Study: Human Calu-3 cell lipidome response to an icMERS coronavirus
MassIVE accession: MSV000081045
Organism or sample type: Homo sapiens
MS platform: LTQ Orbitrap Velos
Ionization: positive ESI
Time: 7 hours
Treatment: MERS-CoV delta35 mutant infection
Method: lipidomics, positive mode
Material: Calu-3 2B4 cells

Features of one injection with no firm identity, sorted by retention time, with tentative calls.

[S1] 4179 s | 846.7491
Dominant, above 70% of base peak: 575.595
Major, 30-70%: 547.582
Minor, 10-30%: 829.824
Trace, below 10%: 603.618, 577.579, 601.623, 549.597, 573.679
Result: Ion formula probably C53H100NO6+. A better scan would help confirm this.

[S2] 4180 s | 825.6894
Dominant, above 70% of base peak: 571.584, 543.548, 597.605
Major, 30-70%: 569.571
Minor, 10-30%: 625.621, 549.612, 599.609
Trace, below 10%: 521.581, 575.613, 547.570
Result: Ion formula C51H94NaO6+; adduct and structure open. A better scan would help confirm this.

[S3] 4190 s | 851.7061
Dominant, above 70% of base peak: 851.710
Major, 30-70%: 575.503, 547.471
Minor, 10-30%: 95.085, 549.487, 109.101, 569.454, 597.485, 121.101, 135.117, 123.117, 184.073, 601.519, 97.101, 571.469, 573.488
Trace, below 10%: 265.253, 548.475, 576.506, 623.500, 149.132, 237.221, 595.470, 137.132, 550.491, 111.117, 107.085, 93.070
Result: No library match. Formula: undetermined. By mass alone: 149.132 C11H17+, 137.132 C10H17+, 135.117 C10H15+, 123.117 C9H15+, 121.101 C9H13+, 111.117 C8H15+, 109.101 C8H13+, 107.085 C8H11+, 97.101 C7H13+, 95.085 C7H11+, 93.070 C7H9+.

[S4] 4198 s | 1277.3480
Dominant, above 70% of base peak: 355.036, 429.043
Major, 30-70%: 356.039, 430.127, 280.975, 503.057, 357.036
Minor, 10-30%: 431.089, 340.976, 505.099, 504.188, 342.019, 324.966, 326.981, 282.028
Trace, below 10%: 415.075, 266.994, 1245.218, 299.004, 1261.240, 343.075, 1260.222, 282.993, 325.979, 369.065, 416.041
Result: Likely siloxane background ion. A better scan would help confirm this.

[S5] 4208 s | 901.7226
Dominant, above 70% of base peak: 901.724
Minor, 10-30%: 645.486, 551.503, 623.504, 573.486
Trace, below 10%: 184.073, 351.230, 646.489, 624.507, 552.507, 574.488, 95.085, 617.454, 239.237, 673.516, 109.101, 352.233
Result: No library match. Formula: undetermined. By mass alone: 109.101 C8H13+, 95.085 C7H11+.

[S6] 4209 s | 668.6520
Dominant, above 70% of base peak: 244.169, 283.263 [C18H35O2+]
Major, 30-70%: 552.863, 255.232 [C16H31O2+], 311.294 [C20H39O2+], 229.216 [C14H29O2+]
Minor, 10-30%: 201.184 [C12H25O2+], 95.085 [C7H11+], 369.371, 423.422, 451.453 [C30H59O2+], 397.401, 109.101 [C8H13+], 269.248 [C17H33O2+], 215.199, 97.101 [C7H13+], 262.182, 570.872, 123.117 [C9H15+]
Trace, below 10%: 363.255, 137.131, 149.133 [C11H17+], 516.882, 364.072, 257.243, 475.054, 183.173 [C12H23O+], 500.271
Result: Ion formula C42H86NO4+; adduct and structure open. Likely class: Fatty Acyls.

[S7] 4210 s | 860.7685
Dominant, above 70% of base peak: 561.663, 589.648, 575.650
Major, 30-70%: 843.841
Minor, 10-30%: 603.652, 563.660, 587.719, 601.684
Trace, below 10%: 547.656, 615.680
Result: Ion formula probably C54H102NO6+. A better scan would help confirm this.

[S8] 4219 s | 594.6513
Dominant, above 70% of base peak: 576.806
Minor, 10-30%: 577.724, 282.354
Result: Likely inorganic or metal-containing ion.

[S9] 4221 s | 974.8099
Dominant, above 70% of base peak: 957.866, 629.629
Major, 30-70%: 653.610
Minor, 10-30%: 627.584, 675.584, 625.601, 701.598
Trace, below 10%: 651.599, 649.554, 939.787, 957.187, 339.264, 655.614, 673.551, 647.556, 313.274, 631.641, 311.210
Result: Ion formula probably C63H108NO6+. A better scan would help confirm this.

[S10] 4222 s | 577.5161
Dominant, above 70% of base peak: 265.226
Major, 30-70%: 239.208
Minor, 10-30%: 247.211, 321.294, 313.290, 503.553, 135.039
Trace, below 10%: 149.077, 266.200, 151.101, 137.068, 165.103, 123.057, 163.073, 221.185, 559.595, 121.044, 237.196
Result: Ion formula C37H69O4+; adduct and structure open. A better scan would help confirm this. Some main peaks are unassigned, so the spectrum may be mixed.

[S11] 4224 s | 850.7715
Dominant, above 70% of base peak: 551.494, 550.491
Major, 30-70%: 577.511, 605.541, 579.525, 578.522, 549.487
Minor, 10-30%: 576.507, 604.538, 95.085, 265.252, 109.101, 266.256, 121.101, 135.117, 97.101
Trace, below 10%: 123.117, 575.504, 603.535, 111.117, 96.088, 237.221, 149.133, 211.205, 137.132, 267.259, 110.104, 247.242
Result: Ion formula probably C53H102NO6+. The selected precursor is its M+2 isotope peak.

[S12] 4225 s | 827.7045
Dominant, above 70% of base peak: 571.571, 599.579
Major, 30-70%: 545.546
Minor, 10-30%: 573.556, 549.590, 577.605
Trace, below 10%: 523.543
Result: Ion formula C51H96NaO6+; adduct and structure open. A better scan would help confirm this.

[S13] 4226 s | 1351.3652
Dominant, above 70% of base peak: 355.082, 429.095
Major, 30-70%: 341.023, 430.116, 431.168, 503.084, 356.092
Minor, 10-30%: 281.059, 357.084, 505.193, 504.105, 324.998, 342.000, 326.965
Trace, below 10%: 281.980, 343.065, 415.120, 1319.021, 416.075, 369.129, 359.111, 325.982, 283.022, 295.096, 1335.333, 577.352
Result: Likely siloxane background ion. A better scan would help confirm this.

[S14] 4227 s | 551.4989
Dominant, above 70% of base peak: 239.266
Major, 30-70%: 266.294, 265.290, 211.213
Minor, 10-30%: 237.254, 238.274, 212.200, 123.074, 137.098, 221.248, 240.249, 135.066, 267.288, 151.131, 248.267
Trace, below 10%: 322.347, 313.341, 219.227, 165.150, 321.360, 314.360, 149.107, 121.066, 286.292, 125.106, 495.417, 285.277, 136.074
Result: Ion formula probably C35H67O4+. A better scan would help confirm this.

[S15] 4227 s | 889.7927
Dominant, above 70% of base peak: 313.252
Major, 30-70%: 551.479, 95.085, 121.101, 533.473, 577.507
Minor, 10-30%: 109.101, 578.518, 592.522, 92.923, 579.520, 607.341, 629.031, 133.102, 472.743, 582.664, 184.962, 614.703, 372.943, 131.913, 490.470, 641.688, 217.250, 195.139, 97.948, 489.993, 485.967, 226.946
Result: Ion formula probably C55H105N2O6+. This ion alone may not settle the call.

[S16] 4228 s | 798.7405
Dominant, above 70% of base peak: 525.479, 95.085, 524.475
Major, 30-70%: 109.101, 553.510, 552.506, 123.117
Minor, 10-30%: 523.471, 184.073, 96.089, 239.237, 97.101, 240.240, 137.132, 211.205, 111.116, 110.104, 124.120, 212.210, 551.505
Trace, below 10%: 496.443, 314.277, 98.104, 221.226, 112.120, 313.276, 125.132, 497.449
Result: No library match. Formula: undetermined. By mass alone: 137.132 C10H17+, 123.117 C9H15+, 111.116 C8H15+, 109.101 C8H13+, 97.101 C7H13+, 95.085 C7H11+.

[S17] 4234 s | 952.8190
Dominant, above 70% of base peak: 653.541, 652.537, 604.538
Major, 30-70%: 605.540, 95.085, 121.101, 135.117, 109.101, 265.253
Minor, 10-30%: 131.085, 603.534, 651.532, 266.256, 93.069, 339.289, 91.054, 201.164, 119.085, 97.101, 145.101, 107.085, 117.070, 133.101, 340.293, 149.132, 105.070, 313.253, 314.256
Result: Ion formula C61H108NO6+; adduct and structure open. Likely class: Glycerolipids. The selected precursor is its M+2 isotope peak.

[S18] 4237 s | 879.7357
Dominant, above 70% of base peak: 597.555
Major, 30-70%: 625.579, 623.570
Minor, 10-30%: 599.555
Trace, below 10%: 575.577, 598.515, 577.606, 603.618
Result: Ion formula C55H100NaO6+; adduct and structure open. A better scan would help confirm this.

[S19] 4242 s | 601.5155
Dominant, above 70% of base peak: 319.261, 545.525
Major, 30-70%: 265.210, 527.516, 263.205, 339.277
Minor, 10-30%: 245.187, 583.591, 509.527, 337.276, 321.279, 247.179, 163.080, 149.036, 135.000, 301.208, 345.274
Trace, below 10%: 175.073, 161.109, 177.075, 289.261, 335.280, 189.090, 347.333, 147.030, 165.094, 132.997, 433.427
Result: Ion formula probably C39H69O4+. A better scan would help confirm this.
